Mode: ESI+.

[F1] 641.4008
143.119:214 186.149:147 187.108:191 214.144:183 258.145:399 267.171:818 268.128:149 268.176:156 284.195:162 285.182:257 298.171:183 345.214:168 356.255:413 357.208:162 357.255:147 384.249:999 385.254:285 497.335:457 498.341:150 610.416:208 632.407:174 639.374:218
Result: Fragments with one fitting formula: 143.119 C7H15N2O+. No confident formula. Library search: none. RT 531 s.

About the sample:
Organism or sample type: Photorhabdus or Xenorhabdus
Mass spectrometer: impact
Preparation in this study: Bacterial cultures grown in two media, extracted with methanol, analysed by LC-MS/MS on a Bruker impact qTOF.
Study design: A screen of 114 Photorhabdus and Xenorhabdus strains from Thailand, each extracted with methanol after growth in two different media. The aim is to profile the secondary metabolites of the strains.
Extract: methanol
Method: Bruker impact qTOF LC-MS/MS
Material: bacterial culture extract
Title: PhotoXeno Thai screen
MassIVE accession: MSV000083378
